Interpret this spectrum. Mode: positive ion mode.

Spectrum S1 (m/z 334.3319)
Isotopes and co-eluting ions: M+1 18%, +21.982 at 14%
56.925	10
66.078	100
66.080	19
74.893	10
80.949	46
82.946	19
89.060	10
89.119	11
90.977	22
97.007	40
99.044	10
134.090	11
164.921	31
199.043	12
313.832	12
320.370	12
By mass alone: 99.044 C5H7O2+, 89.060 C4H9O2+. RT 205 s. CE 27.5.

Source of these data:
Species: Homo sapiens
Instrument: Thermo Q Exactive Orbitrap
Treatment: adipogenic differentiation cocktail
Time: day 12
Method: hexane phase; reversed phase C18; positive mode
Strain: TERT-hWA
Extract: hexane phase
Material: Adipocyte spheroids
Study: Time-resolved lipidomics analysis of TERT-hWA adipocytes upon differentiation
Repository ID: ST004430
